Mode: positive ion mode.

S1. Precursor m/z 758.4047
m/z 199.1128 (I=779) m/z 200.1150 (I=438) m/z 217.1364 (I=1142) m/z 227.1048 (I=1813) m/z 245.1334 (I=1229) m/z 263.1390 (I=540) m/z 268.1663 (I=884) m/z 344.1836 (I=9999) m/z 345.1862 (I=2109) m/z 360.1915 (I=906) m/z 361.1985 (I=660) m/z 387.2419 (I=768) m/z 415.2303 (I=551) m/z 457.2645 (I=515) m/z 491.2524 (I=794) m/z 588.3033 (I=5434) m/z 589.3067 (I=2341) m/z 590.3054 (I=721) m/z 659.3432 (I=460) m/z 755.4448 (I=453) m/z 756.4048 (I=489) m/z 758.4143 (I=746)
C37H56N7O10+; most likely C37H55N7O10 as [M+H]+. No structure assigned. Retention time: 95 s.
Ranked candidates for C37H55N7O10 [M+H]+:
  CC(NC(=O)C(N)C(C)C)C(=O)N1CCCC1C(=O)NC(Cc1ccccc1)C(=O)N1CCCC1C(=O)NC(CCC(=O)O)C(=O)NC(C(=O)O)C(C)C (in silico): 0.22
  not listed: 0.78
Assigned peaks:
  758.4143: C37H56N7O10+ precursor
  659.3432: C32H47N6O9+
  268.1663: C13H22N3O3+
  263.1390: C14H19N2O3+
  200.1150: C7H14N5O2+

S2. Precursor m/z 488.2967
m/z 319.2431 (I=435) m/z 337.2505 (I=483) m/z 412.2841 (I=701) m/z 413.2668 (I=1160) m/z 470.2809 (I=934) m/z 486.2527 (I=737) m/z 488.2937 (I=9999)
Tentatively glycocholic acid, CC(CCC(=O)NCC(=O)O)C1CCC2C3C(O)CC4CC(O)CCC4(C)C3CC(O)C12C (C26H43NO6, [M+Na]+). Class: Steroids and steroid derivatives. Retention time: 124 s.
Ranked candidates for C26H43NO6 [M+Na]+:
  glycocholic acid, CC(CCC(=O)NCC(=O)O)C1CCC2C3C(O)CC4CC(O)CCC4(C)C3CC(O)C12C: 0.60
  CC(CCC(=O)NCC(=O)O)C1CCC2C3(O)CCC4CC(O)CCC4(C)C3CC(O)C12C: 0.04
  not listed: 0.36
Assigned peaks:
  488.2937: C26H43NNaO6+ precursor
  413.2668: C24H38NaO4+

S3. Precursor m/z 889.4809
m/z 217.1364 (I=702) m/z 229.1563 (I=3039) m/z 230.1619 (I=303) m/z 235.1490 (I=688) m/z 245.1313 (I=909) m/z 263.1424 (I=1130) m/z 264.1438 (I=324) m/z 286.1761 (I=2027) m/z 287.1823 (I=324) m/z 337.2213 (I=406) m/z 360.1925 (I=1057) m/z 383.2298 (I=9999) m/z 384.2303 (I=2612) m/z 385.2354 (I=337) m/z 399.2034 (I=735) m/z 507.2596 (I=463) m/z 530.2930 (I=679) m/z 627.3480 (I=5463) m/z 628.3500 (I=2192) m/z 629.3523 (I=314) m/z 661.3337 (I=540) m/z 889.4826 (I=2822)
[M+H]+ of C46H64N8O10; a weak lead is CCC(C)C(NC(=O)C1CCCN1C(=O)CNC(=O)C1CCCN1C(=O)C(Cc1ccccc1)NC(=O)C1CCCN1C(=O)C(Cc1ccc(O)cc1)NC(=O)C(N)C(C)C)C(=O)O or something close to it. Class: Carboxylic acids and derivatives. Retention time: 101 s.
Ranked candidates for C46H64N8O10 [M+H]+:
  CCC(C)C(NC(=O)C1CCCN1C(=O)CNC(=O)C1CCCN1C(=O)C(Cc1ccccc1)NC(=O)C1CCCN1C(=O)C(Cc1ccc(O)cc1)NC(=O)C(N)C(C)C)C(=O)O: 0.38
  not listed: 0.62
Assigned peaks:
  889.4826: C46H65N8O10+ precursor
  263.1424: C19H19O+

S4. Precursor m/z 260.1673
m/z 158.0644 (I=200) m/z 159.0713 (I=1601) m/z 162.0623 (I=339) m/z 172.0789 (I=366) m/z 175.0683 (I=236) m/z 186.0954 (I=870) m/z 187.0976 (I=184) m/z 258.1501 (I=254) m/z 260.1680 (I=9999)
Reads as calcium adduct ion (CaC15H26N+). Retention time: 142 s.

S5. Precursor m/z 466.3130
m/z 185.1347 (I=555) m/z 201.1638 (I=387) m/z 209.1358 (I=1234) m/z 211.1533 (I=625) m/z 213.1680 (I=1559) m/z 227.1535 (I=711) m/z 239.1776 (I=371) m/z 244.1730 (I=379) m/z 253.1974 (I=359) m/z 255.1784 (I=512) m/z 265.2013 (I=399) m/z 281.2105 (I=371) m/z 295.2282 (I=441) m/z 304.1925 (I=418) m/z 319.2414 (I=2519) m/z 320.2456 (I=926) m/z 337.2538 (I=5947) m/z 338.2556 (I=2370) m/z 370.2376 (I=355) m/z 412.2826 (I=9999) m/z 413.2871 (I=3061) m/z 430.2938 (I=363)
Tentatively glycocholic acid, CC(CCC(=O)NCC(=O)O)C1CCC2C3C(O)CC4CC(O)CCC4(C)C3CC(O)C12C (C26H43NO6, [M+H]+). Class: Steroids and steroid derivatives. Retention time: 135 s.
Ranked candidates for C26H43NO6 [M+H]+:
  glycocholic acid, CC(CCC(=O)NCC(=O)O)C1CCC2C3C(O)CC4CC(O)CCC4(C)C3CC(O)C12C: 0.54
  CC(CCC(=O)NCC(=O)O)C1CCC2C3(O)CCC4CC(O)CCC4(C)C3CC(O)C12C: 0.13
  CC(CCC(=O)NCC(=O)O)C1CCC2C3CC(O)C4CC(O)CCC4(C)C3CC(O)C12C: 0.03
  not listed: 0.30
Assigned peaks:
  412.2826: C26H38NO3+
  337.2538: C24H33O+
  319.2414: C24H31+
  304.1925: C18H26NO3+
  295.2282: C18H31O3+
  185.1347: C14H17+

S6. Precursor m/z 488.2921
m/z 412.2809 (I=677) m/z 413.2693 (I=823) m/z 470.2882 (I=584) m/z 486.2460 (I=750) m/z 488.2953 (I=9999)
Likely glycocholic acid, CC(CCC(=O)NCC(=O)O)C1CCC2C3C(O)CC4CC(O)CCC4(C)C3CC(O)C12C or a close isomer (C26H43NO6, [M+Na]+). Class: Steroids and steroid derivatives. Retention time: 115 s.
Assigned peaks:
  488.2953: C26H43NNaO6+ precursor
  470.2882: C26H41NNaO5+

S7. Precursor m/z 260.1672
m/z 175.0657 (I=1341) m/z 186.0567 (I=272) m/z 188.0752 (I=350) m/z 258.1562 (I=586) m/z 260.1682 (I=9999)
Reads as calcium adduct ion (CaC15H26N+). Retention time: 195 s.

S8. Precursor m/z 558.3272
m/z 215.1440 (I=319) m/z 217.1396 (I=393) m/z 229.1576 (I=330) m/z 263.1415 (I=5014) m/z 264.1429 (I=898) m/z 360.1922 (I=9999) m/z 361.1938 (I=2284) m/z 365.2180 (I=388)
Likely CC(C)C(N)C(=O)NC(C(=O)N1CCCC1C(=O)N1CCCC1C(=O)NC(Cc1ccccc1)C(=O)O)C(C)C or a close isomer (C29H43N5O6, [M+H]+). Class: Polypeptides. Retention time: 92 s.
Ranked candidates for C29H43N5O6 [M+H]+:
  CC(C)C(N)C(=O)NC(C(=O)N1CCCC1C(=O)N1CCCC1C(=O)NC(Cc1ccccc1)C(=O)O)C(C)C: 0.77
  not listed: 0.23
Assigned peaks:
  360.1922: C19H26N3O4+

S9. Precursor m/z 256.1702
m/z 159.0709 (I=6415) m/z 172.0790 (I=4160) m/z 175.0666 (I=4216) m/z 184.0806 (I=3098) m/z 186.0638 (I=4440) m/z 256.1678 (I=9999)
The ion is C17H22NO+. This scan alone may not settle the call. Much of the strong signal is not assigned to this ion. Retention time: 170 s.

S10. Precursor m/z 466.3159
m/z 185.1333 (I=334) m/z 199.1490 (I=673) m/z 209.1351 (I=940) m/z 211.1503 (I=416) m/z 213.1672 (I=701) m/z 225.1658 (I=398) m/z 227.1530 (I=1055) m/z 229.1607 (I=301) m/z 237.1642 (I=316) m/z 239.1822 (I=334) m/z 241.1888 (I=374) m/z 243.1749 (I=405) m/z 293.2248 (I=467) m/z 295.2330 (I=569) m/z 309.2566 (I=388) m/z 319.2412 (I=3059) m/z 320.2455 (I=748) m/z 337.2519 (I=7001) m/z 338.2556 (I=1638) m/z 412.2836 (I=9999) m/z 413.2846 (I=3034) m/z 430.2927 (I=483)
Tentatively glycocholic acid, CC(CCC(=O)NCC(=O)O)C1CCC2C3C(O)CC4CC(O)CCC4(C)C3CC(O)C12C (C26H43NO6, [M+H]+). Class: Steroids and steroid derivatives. Retention time: 131 s.
Ranked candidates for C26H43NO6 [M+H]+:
  glycocholic acid, CC(CCC(=O)NCC(=O)O)C1CCC2C3C(O)CC4CC(O)CCC4(C)C3CC(O)C12C: 0.55
  CC(CCC(=O)NCC(=O)O)C1CCC2C3(O)CCC4CC(O)CCC4(C)C3CC(O)C12C: 0.13
  CC(CCC(=O)NCC(=O)O)C1CCC2C3CC(O)C4CC(O)CCC4(C)C3CC(O)C12C: 0.03
  not listed: 0.29
Assigned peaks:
  430.2927: C26H40NO4+
  412.2836: C26H38NO3+
  337.2519: C24H33O+
  319.2412: C24H31+
  243.1749: C17H23O+
  211.1503: C16H19+
  199.1490: C15H19+

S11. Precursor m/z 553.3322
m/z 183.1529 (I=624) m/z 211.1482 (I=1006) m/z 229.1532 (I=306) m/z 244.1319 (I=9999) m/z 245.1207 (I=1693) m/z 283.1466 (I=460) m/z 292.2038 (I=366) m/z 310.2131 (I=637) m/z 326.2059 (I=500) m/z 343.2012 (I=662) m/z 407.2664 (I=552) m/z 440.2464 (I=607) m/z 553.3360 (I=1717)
Ion formula probably C26H45N6O7+. Retention time: 70 s.
Ranked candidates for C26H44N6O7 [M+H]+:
  CC(C)CC(N)C(=O)N1CCCC1C(=O)NC(C(=O)N1CCCC1C(=O)NC(CCC(N)=O)C(=O)O)C(C)C: 0.21
  not listed: 0.79
Assigned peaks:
  553.3360: C26H45N6O7+ precursor
  440.2464: C20H34N5O6+
  407.2664: C21H35N4O4+
  211.1482: C16H19+

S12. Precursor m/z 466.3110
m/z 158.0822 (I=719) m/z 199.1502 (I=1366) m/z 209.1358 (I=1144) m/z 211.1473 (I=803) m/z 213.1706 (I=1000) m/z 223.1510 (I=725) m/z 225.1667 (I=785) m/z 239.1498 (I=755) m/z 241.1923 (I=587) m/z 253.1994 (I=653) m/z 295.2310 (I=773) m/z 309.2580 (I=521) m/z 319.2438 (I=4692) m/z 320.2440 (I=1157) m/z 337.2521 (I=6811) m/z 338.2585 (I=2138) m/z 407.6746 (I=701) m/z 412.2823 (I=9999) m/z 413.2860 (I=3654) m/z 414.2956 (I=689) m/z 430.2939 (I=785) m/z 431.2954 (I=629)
Tentatively glycocholic acid, CC(CCC(=O)NCC(=O)O)C1CCC2C3C(O)CC4CC(O)CCC4(C)C3CC(O)C12C (C26H43NO6, [M+H]+). Class: Steroids and steroid derivatives. Retention time: 103 s.
Ranked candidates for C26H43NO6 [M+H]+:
  glycocholic acid, CC(CCC(=O)NCC(=O)O)C1CCC2C3C(O)CC4CC(O)CCC4(C)C3CC(O)C12C: 0.54
  CC(CCC(=O)NCC(=O)O)C1CCC2C3(O)CCC4CC(O)CCC4(C)C3CC(O)C12C: 0.13
  CC(CCC(=O)NCC(=O)O)C1CCC2C3CC(O)C4CC(O)CCC4(C)C3CC(O)C12C: 0.03
  not listed: 0.30
Assigned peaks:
  430.2939: C26H40NO4+
  412.2823: C26H38NO3+
  337.2521: C24H33O+
  320.2440: C16H34NO5+
  319.2438: C24H31+
  309.2580: C23H33+
  241.1923: C18H25+
  239.1498: C10H23O6+
  211.1473: C16H19+
  199.1502: C15H19+
  158.0822: C7H12NO3+

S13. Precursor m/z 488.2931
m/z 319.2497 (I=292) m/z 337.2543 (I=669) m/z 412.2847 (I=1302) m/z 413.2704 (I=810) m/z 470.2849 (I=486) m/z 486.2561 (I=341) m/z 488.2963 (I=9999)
Likely glycocholic acid, CC(CCC(=O)NCC(=O)O)C1CCC2C3C(O)CC4CC(O)CCC4(C)C3CC(O)C12C or a close isomer (C26H43NO6, [M+Na]+). Retention time: 118 s.
Ranked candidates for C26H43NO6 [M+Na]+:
  glycocholic acid, CC(CCC(=O)NCC(=O)O)C1CCC2C3C(O)CC4CC(O)CCC4(C)C3CC(O)C12C: 0.12
  CC(CCC(=O)NCC(=O)O)C1CCC2C3CC(O)C4CC(O)CCC4(C)C3CC(O)C12C: 0.11
  CC(CCC(=O)NCC(=O)O)C1CCC2C3(O)CCC4CC(O)CCC4(C)C3CC(O)C12C: 0.09
  not listed: 0.68
Assigned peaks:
  488.2963: C26H43NNaO6+ precursor
  470.2849: C26H41NNaO5+
  337.2543: C24H33O+
  319.2497: C17H35O5+

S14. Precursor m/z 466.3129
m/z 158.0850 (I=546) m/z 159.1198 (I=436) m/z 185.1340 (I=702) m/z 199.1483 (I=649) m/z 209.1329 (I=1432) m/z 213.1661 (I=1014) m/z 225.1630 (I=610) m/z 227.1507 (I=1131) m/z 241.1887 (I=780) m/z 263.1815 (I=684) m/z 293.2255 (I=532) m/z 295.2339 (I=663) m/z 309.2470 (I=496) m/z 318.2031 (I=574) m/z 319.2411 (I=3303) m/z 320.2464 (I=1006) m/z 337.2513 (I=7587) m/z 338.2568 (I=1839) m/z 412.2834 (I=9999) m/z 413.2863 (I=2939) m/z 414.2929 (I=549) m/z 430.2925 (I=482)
Tentatively glycocholic acid, CC(CCC(=O)NCC(=O)O)C1CCC2C3C(O)CC4CC(O)CCC4(C)C3CC(O)C12C (C26H43NO6, [M+H]+). Class: Steroids and steroid derivatives. Retention time: 109 s.
Ranked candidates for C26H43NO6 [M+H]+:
  glycocholic acid, CC(CCC(=O)NCC(=O)O)C1CCC2C3C(O)CC4CC(O)CCC4(C)C3CC(O)C12C: 0.55
  CC(CCC(=O)NCC(=O)O)C1CCC2C3(O)CCC4CC(O)CCC4(C)C3CC(O)C12C: 0.13
  CC(CCC(=O)NCC(=O)O)C1CCC2C3CC(O)C4CC(O)CCC4(C)C3CC(O)C12C: 0.03
  not listed: 0.29
Assigned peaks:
  430.2925: C26H40NO4+
  412.2834: C26H38NO3+
  337.2513: C24H33O+
  319.2411: C24H31+
  225.1630: C17H21+
  213.1661: C16H21+
  209.1329: C16H17+
  199.1483: C15H19+
  185.1340: C14H17+

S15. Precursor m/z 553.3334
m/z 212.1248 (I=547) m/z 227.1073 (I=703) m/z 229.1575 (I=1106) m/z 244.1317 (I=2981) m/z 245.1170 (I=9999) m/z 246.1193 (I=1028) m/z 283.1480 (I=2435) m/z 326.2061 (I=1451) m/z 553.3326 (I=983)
C26H45N6O7+; most likely C26H44N6O7 as [M+H]+. No structure assigned. This scan alone may not settle the call. Retention time: 73 s.
Assigned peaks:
  553.3326: C26H45N6O7+ precursor
  229.1575: C16H21O+
  212.1248: C6H18N3O5+

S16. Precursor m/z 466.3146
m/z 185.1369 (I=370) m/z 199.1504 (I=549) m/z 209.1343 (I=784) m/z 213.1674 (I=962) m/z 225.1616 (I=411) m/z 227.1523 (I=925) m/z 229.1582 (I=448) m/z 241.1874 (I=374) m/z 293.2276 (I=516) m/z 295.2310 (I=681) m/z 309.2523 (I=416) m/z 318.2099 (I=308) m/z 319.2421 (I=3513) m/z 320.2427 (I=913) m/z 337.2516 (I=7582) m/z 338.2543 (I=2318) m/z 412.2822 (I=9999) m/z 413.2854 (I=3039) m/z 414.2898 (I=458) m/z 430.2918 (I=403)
Tentatively glycocholic acid, CC(CCC(=O)NCC(=O)O)C1CCC2C3C(O)CC4CC(O)CCC4(C)C3CC(O)C12C (C26H43NO6, [M+H]+). Class: Steroids and steroid derivatives. Retention time: 127 s.
Ranked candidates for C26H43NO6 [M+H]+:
  glycocholic acid, CC(CCC(=O)NCC(=O)O)C1CCC2C3C(O)CC4CC(O)CCC4(C)C3CC(O)C12C: 0.55
  CC(CCC(=O)NCC(=O)O)C1CCC2C3(O)CCC4CC(O)CCC4(C)C3CC(O)C12C: 0.13
  CC(CCC(=O)NCC(=O)O)C1CCC2C3CC(O)C4CC(O)CCC4(C)C3CC(O)C12C: 0.03
  not listed: 0.29
Assigned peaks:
  430.2918: C26H40NO4+
  412.2822: C26H38NO3+
  337.2516: C24H33O+
  319.2421: C24H31+
  229.1582: C16H21O+
  225.1616: C17H21+
  209.1343: C16H17+
  199.1504: C15H19+

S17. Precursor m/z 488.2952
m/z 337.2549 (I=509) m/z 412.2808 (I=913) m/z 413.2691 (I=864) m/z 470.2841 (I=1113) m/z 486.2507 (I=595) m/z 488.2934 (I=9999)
Likely glycocholic acid, CC(CCC(=O)NCC(=O)O)C1CCC2C3C(O)CC4CC(O)CCC4(C)C3CC(O)C12C or a close isomer (C26H43NO6, [M+Na]+). Class: Steroids and steroid derivatives. Retention time: 121 s.
Assigned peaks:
  488.2934: C26H43NNaO6+ precursor
  470.2841: C26H41NNaO5+

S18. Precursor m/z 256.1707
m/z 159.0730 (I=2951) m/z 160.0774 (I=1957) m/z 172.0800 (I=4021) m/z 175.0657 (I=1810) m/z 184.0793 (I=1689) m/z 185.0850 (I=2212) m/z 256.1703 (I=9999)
The ion is C17H22NO+. This scan alone may not settle the call. Retention time: 166 s.

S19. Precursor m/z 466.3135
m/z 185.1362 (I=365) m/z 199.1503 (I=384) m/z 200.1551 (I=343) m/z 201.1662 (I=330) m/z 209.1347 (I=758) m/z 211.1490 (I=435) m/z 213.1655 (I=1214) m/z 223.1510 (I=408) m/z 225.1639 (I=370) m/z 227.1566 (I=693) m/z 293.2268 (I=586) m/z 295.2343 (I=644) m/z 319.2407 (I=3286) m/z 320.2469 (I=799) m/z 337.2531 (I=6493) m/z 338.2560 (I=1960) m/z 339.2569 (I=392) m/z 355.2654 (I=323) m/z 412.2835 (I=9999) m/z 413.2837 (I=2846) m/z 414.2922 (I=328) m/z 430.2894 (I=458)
Tentatively glycocholic acid, CC(CCC(=O)NCC(=O)O)C1CCC2C3C(O)CC4CC(O)CCC4(C)C3CC(O)C12C (C26H43NO6, [M+H]+). Class: Steroids and steroid derivatives. Retention time: 116 s.
Ranked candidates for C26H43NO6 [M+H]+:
  glycocholic acid, CC(CCC(=O)NCC(=O)O)C1CCC2C3C(O)CC4CC(O)CCC4(C)C3CC(O)C12C: 0.54
  CC(CCC(=O)NCC(=O)O)C1CCC2C3(O)CCC4CC(O)CCC4(C)C3CC(O)C12C: 0.13
  CC(CCC(=O)NCC(=O)O)C1CCC2C3CC(O)C4CC(O)CCC4(C)C3CC(O)C12C: 0.03
  not listed: 0.30
Assigned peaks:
  412.2835: C26H38NO3+
  337.2531: C24H33O+
  319.2407: C24H31+
  213.1655: C16H21+
  211.1490: C16H19+
  209.1347: C16H17+

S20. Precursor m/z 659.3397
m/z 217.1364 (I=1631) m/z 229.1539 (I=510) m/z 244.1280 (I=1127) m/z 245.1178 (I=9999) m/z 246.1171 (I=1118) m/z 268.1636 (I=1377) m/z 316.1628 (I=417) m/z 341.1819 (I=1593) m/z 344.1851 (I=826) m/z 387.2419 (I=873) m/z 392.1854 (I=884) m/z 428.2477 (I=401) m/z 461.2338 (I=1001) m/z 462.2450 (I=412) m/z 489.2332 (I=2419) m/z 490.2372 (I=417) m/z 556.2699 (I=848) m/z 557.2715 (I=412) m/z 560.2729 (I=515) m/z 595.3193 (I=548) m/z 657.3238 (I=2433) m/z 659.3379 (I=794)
[M+H]+ of C32H46N6O9; a weak lead is CC(NC(=O)C(N)C(C)C)C(=O)N1CCCC1C(=O)NC(Cc1ccccc1)C(=O)N1CCCC1C(=O)NC(CCC(=O)O)C(=O)O or something close to it. Class: Carboxylic acids and derivatives. Retention time: 84 s.
Ranked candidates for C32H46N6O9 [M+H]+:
  CC(NC(=O)C(N)C(C)C)C(=O)N1CCCC1C(=O)NC(Cc1ccccc1)C(=O)N1CCCC1C(=O)NC(CCC(=O)O)C(=O)O: 0.68
  not listed: 0.32
Assigned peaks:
  659.3379: C32H47N6O9+ precursor
  595.3193: C31H43N6O6+
  560.2729: C27H38N5O8+
  556.2699: C29H38N3O8+
  246.1171: C8H16N5O4+
  229.1539: C11H21N2O3+

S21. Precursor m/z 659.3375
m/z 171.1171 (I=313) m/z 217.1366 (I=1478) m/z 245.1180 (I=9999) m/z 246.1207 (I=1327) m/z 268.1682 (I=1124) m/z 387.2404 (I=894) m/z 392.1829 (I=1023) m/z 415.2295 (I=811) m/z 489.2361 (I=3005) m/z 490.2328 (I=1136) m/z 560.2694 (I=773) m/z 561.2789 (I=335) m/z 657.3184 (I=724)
Likely CC(NC(=O)C(N)C(C)C)C(=O)N1CCCC1C(=O)NC(Cc1ccccc1)C(=O)N1CCCC1C(=O)NC(CCC(=O)O)C(=O)O or a close isomer (C32H46N6O9, [M+H]+). Class: Carboxylic acids and derivatives. Retention time: 82 s.
Ranked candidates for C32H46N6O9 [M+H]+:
  CC(NC(=O)C(N)C(C)C)C(=O)N1CCCC1C(=O)NC(Cc1ccccc1)C(=O)N1CCCC1C(=O)NC(CCC(=O)O)C(=O)O: 0.79
  not listed: 0.21
Assigned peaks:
  560.2694: C27H38N5O8+
  490.2328: C23H32N5O7+

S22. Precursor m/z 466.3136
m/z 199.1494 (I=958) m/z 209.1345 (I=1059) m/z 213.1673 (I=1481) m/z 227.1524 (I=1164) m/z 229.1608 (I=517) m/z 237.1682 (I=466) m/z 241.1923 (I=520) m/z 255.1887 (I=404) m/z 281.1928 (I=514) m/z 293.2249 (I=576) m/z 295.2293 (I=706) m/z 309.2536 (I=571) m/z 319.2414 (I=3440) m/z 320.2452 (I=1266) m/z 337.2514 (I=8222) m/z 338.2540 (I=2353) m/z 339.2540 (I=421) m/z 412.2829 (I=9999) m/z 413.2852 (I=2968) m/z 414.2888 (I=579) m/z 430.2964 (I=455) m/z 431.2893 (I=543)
Tentatively glycocholic acid, CC(CCC(=O)NCC(=O)O)C1CCC2C3C(O)CC4CC(O)CCC4(C)C3CC(O)C12C (C26H43NO6, [M+H]+). Class: Steroids and steroid derivatives. Retention time: 113 s.
Ranked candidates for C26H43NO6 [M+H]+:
  glycocholic acid, CC(CCC(=O)NCC(=O)O)C1CCC2C3C(O)CC4CC(O)CCC4(C)C3CC(O)C12C: 0.54
  CC(CCC(=O)NCC(=O)O)C1CCC2C3(O)CCC4CC(O)CCC4(C)C3CC(O)C12C: 0.13
  CC(CCC(=O)NCC(=O)O)C1CCC2C3CC(O)C4CC(O)CCC4(C)C3CC(O)C12C: 0.03
  not listed: 0.30
Assigned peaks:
  430.2964: C26H40NO4+
  412.2829: C26H38NO3+
  337.2514: C24H33O+
  319.2414: C24H31+
  295.2293: C18H31O3+
  281.1928: C13H29O6+
  241.1923: C18H25+
  237.1682: C11H25O5+
  229.1608: C16H21O+
  209.1345: C16H17+
  199.1494: C15H19+

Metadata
Source: Pseudomonas
MS platform: micrOTOF-Q II
Preparation in this study: Isolates cultured and extracted; LC-MS/MS on a Bruker micrOTOF-Q II.
Method: micrOTOF-Q II LC-MS/MS
Data set: 262 Pseudomonas Collection
Tags: Pseudomonas, Natural Prodcuts, Specialized Metabolites
